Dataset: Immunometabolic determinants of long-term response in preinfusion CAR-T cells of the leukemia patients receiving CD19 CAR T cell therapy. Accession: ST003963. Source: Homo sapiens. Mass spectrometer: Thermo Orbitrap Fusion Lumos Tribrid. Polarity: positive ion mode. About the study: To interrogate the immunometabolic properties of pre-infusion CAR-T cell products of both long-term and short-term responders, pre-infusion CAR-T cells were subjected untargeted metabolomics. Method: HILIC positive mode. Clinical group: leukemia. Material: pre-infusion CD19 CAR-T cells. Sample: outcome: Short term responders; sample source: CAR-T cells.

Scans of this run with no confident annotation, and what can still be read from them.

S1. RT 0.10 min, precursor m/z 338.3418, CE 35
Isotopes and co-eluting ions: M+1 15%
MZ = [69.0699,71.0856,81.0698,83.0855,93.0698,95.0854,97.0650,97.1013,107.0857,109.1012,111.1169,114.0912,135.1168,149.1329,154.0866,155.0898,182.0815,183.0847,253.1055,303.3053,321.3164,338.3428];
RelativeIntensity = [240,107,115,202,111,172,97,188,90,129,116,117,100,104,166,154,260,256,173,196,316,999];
The ion is C22H44NO+.
Assigned peaks: 69.0699: C5H9+ | 71.0856: C5H11+ | 81.0698: C6H9+ | 83.0855: C6H11+ | 93.0698: C7H9+ | 95.0854: C7H11+ | 97.0650: C6H9O+ | 97.1013: C7H13+ | 107.0857: C8H11+ | 109.1012: C8H13+ | 111.1169: C8H15+ | 114.0912: C6H12NO+ | 135.1168: C10H15+ | 149.1329: C11H17+ | 303.3053: C22H39+ loss of H2O + NH3 | 338.3428: precursor

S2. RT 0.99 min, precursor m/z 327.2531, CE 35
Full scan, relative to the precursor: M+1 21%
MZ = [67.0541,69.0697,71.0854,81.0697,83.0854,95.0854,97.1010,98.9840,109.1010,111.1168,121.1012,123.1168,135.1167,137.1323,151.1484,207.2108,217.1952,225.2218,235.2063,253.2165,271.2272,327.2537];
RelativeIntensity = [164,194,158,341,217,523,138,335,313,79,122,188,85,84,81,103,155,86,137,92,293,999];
The ion is C19H35O4+. This scan alone may not settle the call.
Assigned peaks: 67.0541: C5H7+ | 69.0697: C5H9+ | 71.0854: C5H11+ | 81.0697: C6H9+ | 83.0854: C6H11+ | 95.0854: C7H11+ | 97.1010: C7H13+ | 109.1010: C8H13+ | 111.1168: C8H15+ | 121.1012: C9H13+ | 123.1168: C9H15+ | 135.1167: C10H15+ | 137.1323: C10H17+ | 151.1484: C11H19+ | 207.2108: C15H27+ | 217.1952: C16H25+ | 225.2218: C15H29O+ | 235.2063: C16H27O+ loss of C3H8O3 | 253.2165: C16H29O2+ loss of C3H6O2 | 271.2272: C16H31O3+ loss of C3H4O | 327.2537: precursor

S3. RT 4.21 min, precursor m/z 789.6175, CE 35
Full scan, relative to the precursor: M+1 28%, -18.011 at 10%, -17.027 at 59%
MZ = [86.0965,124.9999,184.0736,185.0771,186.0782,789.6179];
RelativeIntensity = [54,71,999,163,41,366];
Probably PC 36:1, C44H86NO8P, as [M+H]+. The selected precursor is its M+1 isotope peak.

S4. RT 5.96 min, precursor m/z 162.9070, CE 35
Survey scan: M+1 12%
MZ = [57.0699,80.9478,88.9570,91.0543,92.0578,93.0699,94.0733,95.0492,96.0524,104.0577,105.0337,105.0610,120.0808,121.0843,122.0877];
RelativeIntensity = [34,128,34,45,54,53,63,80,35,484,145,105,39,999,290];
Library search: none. No formula scored well.

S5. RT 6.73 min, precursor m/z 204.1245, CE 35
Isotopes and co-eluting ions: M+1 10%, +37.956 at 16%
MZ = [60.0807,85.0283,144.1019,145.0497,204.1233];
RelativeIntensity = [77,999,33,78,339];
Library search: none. No formula scored well. By mass alone: 145.0497 C6H9O4+, 85.0283 C4H5O2+, 60.0807 C3H10N+. Commonly read as 85.0283 (the acylcarnitine marker), though other structures fit.

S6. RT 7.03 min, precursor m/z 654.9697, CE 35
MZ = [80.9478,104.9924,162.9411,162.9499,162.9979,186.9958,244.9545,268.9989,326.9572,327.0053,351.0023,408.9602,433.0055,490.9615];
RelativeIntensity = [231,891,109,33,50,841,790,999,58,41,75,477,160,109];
Likely salt cluster ion: C14H21O14ClNa9+.

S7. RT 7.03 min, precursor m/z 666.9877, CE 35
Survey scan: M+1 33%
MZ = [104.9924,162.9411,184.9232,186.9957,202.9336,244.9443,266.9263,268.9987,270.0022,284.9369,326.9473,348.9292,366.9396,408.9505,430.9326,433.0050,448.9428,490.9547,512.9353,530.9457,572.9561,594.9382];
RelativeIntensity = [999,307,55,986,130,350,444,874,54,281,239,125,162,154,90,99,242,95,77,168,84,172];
Reads as inorganic or metal-containing ion.

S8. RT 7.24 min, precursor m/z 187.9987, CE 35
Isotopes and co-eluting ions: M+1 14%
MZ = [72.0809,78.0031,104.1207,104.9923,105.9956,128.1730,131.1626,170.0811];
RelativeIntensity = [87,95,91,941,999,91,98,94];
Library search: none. No formula scored well.

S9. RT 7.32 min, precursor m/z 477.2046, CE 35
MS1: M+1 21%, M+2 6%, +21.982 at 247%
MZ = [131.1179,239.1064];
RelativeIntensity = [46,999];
The ion is C16H37N4O8S2+. Class: Diazinanes.
Assigned peaks: 131.1179: C6H15N2O+

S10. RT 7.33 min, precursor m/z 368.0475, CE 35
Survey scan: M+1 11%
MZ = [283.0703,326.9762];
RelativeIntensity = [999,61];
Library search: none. No formula scored well.

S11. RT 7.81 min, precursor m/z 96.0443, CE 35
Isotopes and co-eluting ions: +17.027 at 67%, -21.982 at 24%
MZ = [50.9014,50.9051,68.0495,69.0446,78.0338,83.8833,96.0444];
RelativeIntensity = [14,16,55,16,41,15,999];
Best ion formula, uncertain: C5H6NO+. This scan alone may not settle the call.
Possible structures for C5H5NO [M+H]+ (probability): 4-Pyridinol, O=c1cc[nH]cc1 (13%) | 2-Pyridone, O=c1cccc[nH]1 (5%) | 3-methylidene-1H-pyrrol-2-one, C=C1C=CNC1=O (3%) | 3-hydroxypyridine, Oc1cccnc1 (3%) | not listed (76%)
Assigned peaks: 68.0495: C4H6N+ loss of CO | 78.0338: C5H4N+ loss of H2O | 96.0444: precursor

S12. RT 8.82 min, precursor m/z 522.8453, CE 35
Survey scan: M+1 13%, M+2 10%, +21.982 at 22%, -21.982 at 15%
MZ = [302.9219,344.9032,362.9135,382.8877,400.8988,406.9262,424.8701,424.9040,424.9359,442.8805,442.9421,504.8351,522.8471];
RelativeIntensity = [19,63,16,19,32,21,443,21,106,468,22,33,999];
Reads as inorganic or metal-containing ion.

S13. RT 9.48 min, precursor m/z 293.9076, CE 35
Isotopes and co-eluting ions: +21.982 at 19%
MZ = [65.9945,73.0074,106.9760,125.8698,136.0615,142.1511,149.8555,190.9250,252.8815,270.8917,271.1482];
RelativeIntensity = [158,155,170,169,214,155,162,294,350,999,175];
Reads as inorganic or metal-containing ion.

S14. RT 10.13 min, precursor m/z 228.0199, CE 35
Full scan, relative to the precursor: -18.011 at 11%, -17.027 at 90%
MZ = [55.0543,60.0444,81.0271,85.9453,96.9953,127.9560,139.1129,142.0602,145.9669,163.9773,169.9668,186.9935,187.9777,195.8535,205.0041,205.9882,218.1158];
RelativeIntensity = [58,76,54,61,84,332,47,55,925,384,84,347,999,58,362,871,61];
Reads as inorganic or metal-containing ion.

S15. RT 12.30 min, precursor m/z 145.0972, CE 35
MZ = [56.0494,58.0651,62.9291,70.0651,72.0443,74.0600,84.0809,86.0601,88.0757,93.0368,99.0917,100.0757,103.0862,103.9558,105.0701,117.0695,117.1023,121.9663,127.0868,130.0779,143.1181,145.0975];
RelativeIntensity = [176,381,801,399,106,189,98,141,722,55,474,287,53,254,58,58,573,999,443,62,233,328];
Ion C6H13N2O2+, likely [M+H]+ of C6H12N2O2; structure open. The spectrum may be mixed.
Possible structures for C6H12N2O2 [M+H]+ (probability): 1-(2-hydroxyethyl)piperazin-2-one, O=C1CNCCN1CCO (10%) | 4-(2-hydroxyethyl)piperazin-2-one, O=C1CN(CCO)CCN1 (4%) | not listed (86%)
Assigned peaks: 56.0494: C3H6N+ loss of C3H7NO2 | 58.0651: C3H8N+ loss of C3H5NO2 | 70.0651: C4H8N+ loss of C2H5NO2 | 72.0443: C3H6NO+ loss of C3H7NO | 74.0600: C3H8NO+ loss of C3H5NO | 84.0809: C5H10N+ loss of CH3NO2 | 86.0601: C4H8NO+ loss of C2H5NO | 88.0757: C4H10NO+ loss of C2H3NO | 99.0917: C5H11N2+ loss of CH2O2 | 100.0757: C5H10NO+ loss of CH3NO | 103.0862: C4H11N2O+ loss of C2H2O | 117.1023: C5H13N2O+ loss of CO | 127.0868: C6H11N2O+ loss of H2O | 145.0975: precursor

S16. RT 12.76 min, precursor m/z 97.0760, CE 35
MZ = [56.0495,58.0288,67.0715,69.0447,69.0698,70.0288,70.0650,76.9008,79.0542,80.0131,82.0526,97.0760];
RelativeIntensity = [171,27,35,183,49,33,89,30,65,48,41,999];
The ion is C5H9N2+. This scan alone may not settle the call. The spectrum may be mixed.
Assigned peaks: 56.0495: C3H6N+ loss of C2H3N | 69.0447: C3H5N2+ loss of C2H4 | 70.0650: C4H8N+ loss of HCN | 97.0760: precursor
